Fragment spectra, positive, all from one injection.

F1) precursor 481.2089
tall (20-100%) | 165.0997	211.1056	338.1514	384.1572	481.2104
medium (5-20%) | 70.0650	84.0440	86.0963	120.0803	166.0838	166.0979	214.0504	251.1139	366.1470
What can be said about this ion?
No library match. Formula: undetermined. By mass alone: 120.0803 C8H10N+, 86.0963 C5H12N+, 84.0440 C4H6NO+, 70.0650 C4H8N+. RT 3.6 min.

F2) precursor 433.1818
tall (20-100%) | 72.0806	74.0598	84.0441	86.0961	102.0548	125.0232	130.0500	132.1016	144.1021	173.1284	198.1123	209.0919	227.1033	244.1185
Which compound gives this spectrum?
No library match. Candidate ion formulas, none certain: C18H29N2O10+, score 0.68. Under C18H29N2O10+: main product ions: 244.1185 C11H18NO5+, 227.1033 C10H15N2O4+, 209.0919 C10H13N2O3+, 198.1123 C10H16NO3+, 173.1284 C8H17N2O2+, 144.1021 C7H14NO2+, 132.1016 C6H14NO2+, 130.0500 C5H8NO3+, 125.0232 C6H5O3+, 102.0548 C4H8NO2+, 86.0961 C5H12N+, 84.0441 C4H6NO+, 74.0598 C3H8NO+, 72.0806 C4H10N+. RT 2.5 min.

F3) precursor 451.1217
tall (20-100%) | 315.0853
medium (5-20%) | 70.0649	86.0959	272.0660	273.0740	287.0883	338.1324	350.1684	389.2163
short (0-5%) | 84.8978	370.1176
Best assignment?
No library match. Formula: undetermined. By mass alone: 86.0959 C5H12N+, 70.0649 C4H8N+. RT 3.5 min.

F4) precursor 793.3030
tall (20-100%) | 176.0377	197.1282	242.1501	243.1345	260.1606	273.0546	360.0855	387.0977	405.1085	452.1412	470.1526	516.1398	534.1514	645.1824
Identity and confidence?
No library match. Formula: undetermined. RT 2.9 min.

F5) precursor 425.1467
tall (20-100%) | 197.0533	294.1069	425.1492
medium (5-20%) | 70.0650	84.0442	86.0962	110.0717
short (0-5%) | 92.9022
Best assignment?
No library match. Formula: undetermined. By mass alone: 86.0962 C5H12N+, 84.0442 C4H6NO+, 70.0650 C4H8N+. Often a marker: 86.0962 (leucine or isoleucine immonium), 84.0442 (glutamate or glutamine fragment); isomers are possible. RT 2.9 min.

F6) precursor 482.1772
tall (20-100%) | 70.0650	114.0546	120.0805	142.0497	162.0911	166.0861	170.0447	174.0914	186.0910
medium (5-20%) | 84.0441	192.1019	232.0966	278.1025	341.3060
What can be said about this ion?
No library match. Candidate ion formulas, none certain: C21H28N3O10+, score 0.46. By mass alone: 170.0447 C7H8NO4+, 166.0861 C9H12NO2+, 142.0497 C6H8NO3+, 120.0805 C8H10N+, 114.0546 C5H8NO2+, 84.0441 C4H6NO+, 70.0650 C4H8N+. Often a marker: 120.0805 (phenylalanine immonium), 84.0441 (glutamate or glutamine fragment), 70.0650 (proline immonium); isomers are possible. RT 3.2 min.

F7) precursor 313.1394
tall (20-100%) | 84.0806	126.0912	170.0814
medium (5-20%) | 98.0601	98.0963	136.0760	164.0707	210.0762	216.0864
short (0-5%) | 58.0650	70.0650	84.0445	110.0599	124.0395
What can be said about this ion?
Best ion formula, uncertain: C14H21N2O6+. RT 2.5 min.
Peak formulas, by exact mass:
58.0650 C3H8N+
70.0650 C4H8N+
84.0806 C5H10N+
98.0601 C5H8NO+
98.0963 C6H12N+
126.0912 C7H12NO+
136.0760 C8H10NO+
164.0707 C9H10NO2+
170.0814 C8H12NO3+
210.0762 C10H12NO4+
216.0864 C9H14NO5+ (loss of C5H7NO)

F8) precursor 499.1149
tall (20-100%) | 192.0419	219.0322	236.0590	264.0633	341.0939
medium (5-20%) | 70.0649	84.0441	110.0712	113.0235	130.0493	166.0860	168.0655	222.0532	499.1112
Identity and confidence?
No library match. Formula: undetermined. By mass alone: 168.0655 C8H10NO3+, 130.0493 C5H8NO3+, 113.0235 C5H5O3+, 110.0712 C5H8N3+, 84.0441 C4H6NO+, 70.0649 C4H8N+. Often a marker: 84.0441 (glutamate or glutamine fragment), 70.0649 (proline immonium); isomers are possible. RT 2.4 min.

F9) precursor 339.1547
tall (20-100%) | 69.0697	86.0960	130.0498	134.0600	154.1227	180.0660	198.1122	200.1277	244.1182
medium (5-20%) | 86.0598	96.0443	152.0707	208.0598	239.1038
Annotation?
Best ion formula, uncertain: C16H23N2O6+. RT 3.5 min.
Peak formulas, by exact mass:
69.0697 C5H9+
86.0598 C4H8NO+
86.0960 C5H12N+
96.0443 C5H6NO+
130.0498 C5H8NO3+
134.0600 C8H8NO+
152.0707 C8H10NO2+
154.1227 C9H16NO+
180.0660 C9H10NO3+
198.1122 C10H16NO3+
200.1277 C10H18NO3+
208.0598 C10H10NO4+
244.1182 C11H18NO5+ (loss of C5H5NO)

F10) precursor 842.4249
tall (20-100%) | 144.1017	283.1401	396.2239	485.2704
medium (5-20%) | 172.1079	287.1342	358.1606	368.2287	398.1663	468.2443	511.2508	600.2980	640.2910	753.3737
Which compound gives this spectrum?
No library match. Formula: undetermined. By mass alone: 172.1079 C7H14N3O2+, 144.1017 C7H14NO2+. RT 3.6 min.

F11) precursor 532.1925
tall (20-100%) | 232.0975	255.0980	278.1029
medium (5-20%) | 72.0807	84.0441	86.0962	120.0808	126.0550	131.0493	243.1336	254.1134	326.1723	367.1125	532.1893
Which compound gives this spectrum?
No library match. Formula: undetermined. By mass alone: 126.0550 C6H8NO2+, 120.0808 C8H10N+, 86.0962 C5H12N+, 84.0441 C4H6NO+, 72.0807 C4H10N+. RT 3.5 min.

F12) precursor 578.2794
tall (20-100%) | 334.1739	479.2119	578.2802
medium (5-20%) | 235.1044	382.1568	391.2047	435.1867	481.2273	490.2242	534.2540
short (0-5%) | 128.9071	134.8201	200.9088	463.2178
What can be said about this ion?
Best ion formula, uncertain: C25H41N5NaO9+. This ion alone may not settle the call. RT 3.5 min.
Peak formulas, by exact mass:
235.1044 C10H16N2NaO3+
334.1739 C15H25N3NaO4+
391.2047 C15H32N2NaO8+
435.1867 C20H27N4O7+
463.2178 C22H31N4O7+
578.2802 C25H41N5NaO9+ precursor

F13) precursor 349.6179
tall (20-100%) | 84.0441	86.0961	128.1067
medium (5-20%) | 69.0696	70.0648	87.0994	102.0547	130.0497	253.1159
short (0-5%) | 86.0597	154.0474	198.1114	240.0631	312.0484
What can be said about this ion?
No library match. Formula: undetermined. By mass alone: 130.0497 C5H8NO3+, 128.1067 C7H14NO+, 102.0547 C4H8NO2+, 86.0961 C5H12N+, 84.0441 C4H6NO+, 70.0648 C4H8N+, 69.0696 C5H9+. Often a marker: 86.0961 (leucine or isoleucine immonium), 84.0441 (glutamate or glutamine fragment), 70.0648 (proline immonium); isomers are possible. RT 3.3 min.

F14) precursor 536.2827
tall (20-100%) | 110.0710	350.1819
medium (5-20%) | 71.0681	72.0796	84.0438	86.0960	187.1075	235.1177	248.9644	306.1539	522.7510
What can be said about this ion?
Best ion formula, uncertain: C24H38N7O7+. RT 2.7 min.
Peak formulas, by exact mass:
84.0438 C4H6NO+
86.0960 C5H12N+
110.0710 C5H8N3+
187.1075 C8H15N2O3+
306.1539 C13H24NO7+
350.1819 C16H24N5O4+

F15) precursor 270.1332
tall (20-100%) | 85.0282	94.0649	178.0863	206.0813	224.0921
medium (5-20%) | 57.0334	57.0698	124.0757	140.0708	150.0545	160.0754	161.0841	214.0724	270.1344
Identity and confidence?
Best ion formula, uncertain: C13H20NO5+. RT 3.6 min.
Peak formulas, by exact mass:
57.0334 C3H5O+
57.0698 C4H9+
85.0282 C4H5O2+
94.0649 C6H8N+
124.0757 C7H10NO+
140.0708 C7H10NO2+
150.0545 C8H8NO2+
160.0754 C10H10NO+
178.0863 C10H12NO2+ (loss of C3H8O3)
206.0813 C11H12NO3+ (loss of C2H8O2)
224.0921 C11H14NO4+ (loss of C2H6O)
270.1344 C13H20NO5+ precursor
Candidates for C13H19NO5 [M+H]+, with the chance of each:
CCOC(CC(=O)O)CN1C(=O)C2CCC(C2)C1=O (0.17)
CCOC(CC(=O)O)CN1C(=O)C2C(C1=O)C2(C)C (0.05)
none of these (0.78)

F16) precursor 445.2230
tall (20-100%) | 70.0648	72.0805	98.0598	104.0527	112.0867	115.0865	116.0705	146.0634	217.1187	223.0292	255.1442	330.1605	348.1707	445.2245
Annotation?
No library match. Candidate ion formulas, none certain: C18H33N6O5S+, score 0.12. By mass alone: 116.0705 C5H10NO2+, 115.0865 C5H11N2O+, 112.0867 C5H10N3+, 98.0598 C5H8NO+, 72.0805 C4H10N+, 70.0648 C4H8N+. Often a marker: 70.0648 (proline immonium); isomers are possible. RT 2.8 min.

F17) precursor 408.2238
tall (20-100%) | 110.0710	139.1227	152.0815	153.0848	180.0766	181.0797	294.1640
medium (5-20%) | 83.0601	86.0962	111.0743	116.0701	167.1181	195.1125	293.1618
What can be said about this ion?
Ion C19H30N5O5+, likely [M+H]+ of C19H29N5O5; structure open. RT 3.5 min.
Peak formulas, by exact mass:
83.0601 C4H7N2+
86.0962 C5H12N+
110.0710 C5H8N3+
116.0701 C5H10NO2+
139.1227 C8H15N2+
152.0815 C7H10N3O+
167.1181 C9H15N2O+
180.0766 C8H10N3O2+
195.1125 C10H15N2O2+
Candidates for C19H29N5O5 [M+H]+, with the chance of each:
CCC(C)C(NC(=O)C1CCCN1C(=O)C(Cc1cnc[nH]1)NC(C)=O)C(=O)O (0.09)
CC(=O)NC(Cc1cnc[nH]1)C(=O)NC(CC(C)C)C(=O)N1CCCC1C(=O)O (in silico) (0.08)
COC(=O)C(NC(=O)C1CCCN1C(=O)C(Cc1cnc[nH]1)NC(C)=O)C(C)C (in silico) (0.05)
CC(=O)NC(Cc1cnc[nH]1)C(=O)N1CCCC1C(=O)NC(CC(C)C)C(=O)O (in silico) (0.04)
none of these (0.74)

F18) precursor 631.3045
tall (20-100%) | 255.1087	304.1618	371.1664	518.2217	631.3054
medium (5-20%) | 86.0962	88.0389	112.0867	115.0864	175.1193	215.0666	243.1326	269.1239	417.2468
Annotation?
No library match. Formula: undetermined. By mass alone: 115.0864 C5H11N2O+, 112.0867 C5H10N3+, 88.0389 C3H6NO2+, 86.0962 C5H12N+. Often a marker: 86.0962 (leucine or isoleucine immonium); isomers are possible. RT 2.8 min.

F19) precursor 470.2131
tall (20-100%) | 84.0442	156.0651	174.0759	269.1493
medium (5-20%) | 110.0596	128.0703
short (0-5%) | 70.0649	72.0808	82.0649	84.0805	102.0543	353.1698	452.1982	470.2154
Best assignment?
Best ion formula, uncertain: C21H32N3O9+. This ion alone may not settle the call. RT 2.9 min.
Peak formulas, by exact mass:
84.0442 C4H6NO+
110.0596 C6H8NO+
128.0703 C6H10NO2+
156.0651 C7H10NO3+
174.0759 C7H12NO4+
269.1493 C13H21N2O4+
470.2154 C21H32N3O9+ precursor

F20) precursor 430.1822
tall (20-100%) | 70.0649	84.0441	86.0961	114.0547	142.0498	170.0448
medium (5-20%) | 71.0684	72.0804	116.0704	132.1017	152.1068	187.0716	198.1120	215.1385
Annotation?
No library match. Candidate ion formulas, none certain: C18H28N3O9+, score 0.53. The first would be C18H27N3O9 as [M+H]+. Under C18H28N3O9+: fragment formulas: 215.1385 C10H19N2O3+, 198.1120 C10H16NO3+, 187.0716 C7H11N2O4+, 170.0448 C7H8NO4+, 152.1068 C9H14NO+, 142.0498 C6H8NO3+, 132.1017 C6H14NO2+, 116.0704 C5H10NO2+, 114.0547 C5H8NO2+, 86.0961 C5H12N+, 84.0441 C4H6NO+, 72.0804 C4H10N+, 70.0649 C4H8N+. RT 3.0 min.

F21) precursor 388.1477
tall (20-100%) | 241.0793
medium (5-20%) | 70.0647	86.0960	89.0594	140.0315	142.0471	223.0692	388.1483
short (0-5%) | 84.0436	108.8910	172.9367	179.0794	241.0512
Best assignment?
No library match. Candidate ion formulas, none certain: C17H23N3NaO6+, score 0.23. By mass alone: 89.0594 C4H9O2+, 86.0960 C5H12N+, 70.0647 C4H8N+. RT 3.6 min.

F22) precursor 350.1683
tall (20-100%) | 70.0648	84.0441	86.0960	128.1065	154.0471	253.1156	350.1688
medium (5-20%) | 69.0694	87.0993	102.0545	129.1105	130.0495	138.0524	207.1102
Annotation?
Best ion formula, uncertain: C15H25N3NaO5+. RT 3.3 min.
Peak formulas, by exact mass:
69.0694 C5H9+
70.0648 C4H8N+
84.0441 C4H6NO+
86.0960 C5H12N+
102.0545 C4H8NO2+
128.1065 C7H14NO+
130.0495 C5H8NO3+
138.0524 C5H9NNaO2+
154.0471 C5H9NNaO3+
207.1102 C9H16N2NaO2+
253.1156 C10H18N2NaO4+ (loss of C5H7NO)
350.1688 C15H25N3NaO5+ precursor

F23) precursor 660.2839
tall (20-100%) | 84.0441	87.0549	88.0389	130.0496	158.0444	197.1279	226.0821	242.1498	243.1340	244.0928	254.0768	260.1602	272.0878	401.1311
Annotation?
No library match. Formula: undetermined. By mass alone: 130.0496 C5H8NO3+, 88.0389 C3H6NO2+, 87.0549 C3H7N2O+, 84.0441 C4H6NO+. Often a marker: 84.0441 (glutamate or glutamine fragment); isomers are possible. RT 3.0 min.

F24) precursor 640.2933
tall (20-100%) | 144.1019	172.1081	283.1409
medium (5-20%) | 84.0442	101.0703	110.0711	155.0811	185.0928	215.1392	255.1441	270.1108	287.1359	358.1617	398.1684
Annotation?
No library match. Formula: undetermined. By mass alone: 172.1081 C7H14N3O2+, 155.0811 C7H11N2O2+, 144.1019 C7H14NO2+, 110.0711 C5H8N3+, 101.0703 C4H9N2O+, 84.0442 C4H6NO+. RT 3.6 min.

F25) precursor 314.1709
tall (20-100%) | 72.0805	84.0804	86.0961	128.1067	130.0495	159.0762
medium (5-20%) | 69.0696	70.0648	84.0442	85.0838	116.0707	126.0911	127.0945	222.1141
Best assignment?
Best ion formula, uncertain: C14H24N3O5+. RT 3.1 min.
Peak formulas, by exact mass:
69.0696 C5H9+
70.0648 C4H8N+
72.0805 C4H10N+
84.0442 C4H6NO+
84.0804 C5H10N+
86.0961 C5H12N+
116.0707 C5H10NO2+
126.0911 C7H12NO+
128.1067 C7H14NO+
130.0495 C5H8NO3+
159.0762 C6H11N2O3+

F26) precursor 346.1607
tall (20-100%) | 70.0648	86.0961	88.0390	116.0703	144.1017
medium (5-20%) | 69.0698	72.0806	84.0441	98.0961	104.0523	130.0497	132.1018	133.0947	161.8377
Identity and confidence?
Best ion formula, uncertain: C14H24N3O7+. This ion alone may not settle the call. RT 3.2 min.
Peak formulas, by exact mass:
69.0698 C5H9+
70.0648 C4H8N+
72.0806 C4H10N+
84.0441 C4H6NO+
86.0961 C5H12N+
88.0390 C3H6NO2+
98.0961 C6H12N+
116.0703 C5H10NO2+
130.0497 C5H8NO3+
132.1018 C6H14NO2+
144.1017 C7H14NO2+

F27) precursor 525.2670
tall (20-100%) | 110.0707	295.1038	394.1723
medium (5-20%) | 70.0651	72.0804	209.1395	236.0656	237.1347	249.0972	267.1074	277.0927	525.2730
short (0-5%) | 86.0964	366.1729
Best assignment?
Ion C23H37N6O8+, likely [M+H]+ of C23H36N6O8; structure open. RT 3.6 min.
Peak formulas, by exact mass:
70.0651 C4H8N+
72.0804 C4H10N+
110.0707 C5H8N3+
209.1395 C10H17N4O+
236.0656 C10H10N3O4+
237.1347 C11H17N4O2+
277.0927 C12H13N4O4+
295.1038 C12H15N4O5+
394.1723 C17H24N5O6+
Candidates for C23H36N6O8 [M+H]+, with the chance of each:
CC(C)CC(NC(=O)C(NC(=O)C(Cc1cnc[nH]1)NC(=O)C(CCC(=O)O)NC=O)C(C)C)C(=O)O (in silico) (0.14)
none of these (0.86)

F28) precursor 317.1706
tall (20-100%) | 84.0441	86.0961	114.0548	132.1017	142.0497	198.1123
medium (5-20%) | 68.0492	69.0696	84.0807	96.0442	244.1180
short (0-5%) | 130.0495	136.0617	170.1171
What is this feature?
Ion C14H25N2O6+, likely [M+H]+ of C14H24N2O6; structure open. RT 2.8 min.
Peak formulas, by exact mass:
68.0492 C4H6N+
69.0696 C5H9+
84.0441 C4H6NO+
84.0807 C5H10N+
86.0961 C5H12N+
96.0442 C5H6NO+
114.0548 C5H8NO2+
130.0495 C5H8NO3+
132.1017 C6H14NO2+
142.0497 C6H8NO3+
170.1171 C9H16NO2+
198.1123 C10H16NO3+
244.1180 C11H18NO5+ (loss of C3H7NO)

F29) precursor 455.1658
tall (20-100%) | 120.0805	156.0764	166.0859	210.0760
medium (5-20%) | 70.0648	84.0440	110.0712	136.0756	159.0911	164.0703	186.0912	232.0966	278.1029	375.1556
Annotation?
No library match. Candidate ion formulas, none certain: C21H23N6O6+, score 0.48. By mass alone: 159.0911 C10H11N2+, 156.0764 C6H10N3O2+, 136.0756 C8H10NO+, 120.0805 C8H10N+, 110.0712 C5H8N3+, 84.0440 C4H6NO+, 70.0648 C4H8N+. Often a marker: 159.0911 (tryptophan immonium), 120.0805 (phenylalanine immonium), 110.0712 (histidine immonium); isomers are possible. RT 3.1 min.

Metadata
Organism: Amycolatopsis japonicum
MS platform: Orbitrap ID-X
Preparation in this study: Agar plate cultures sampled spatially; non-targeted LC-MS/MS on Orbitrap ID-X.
This injection: setting: agar plate
Dataset: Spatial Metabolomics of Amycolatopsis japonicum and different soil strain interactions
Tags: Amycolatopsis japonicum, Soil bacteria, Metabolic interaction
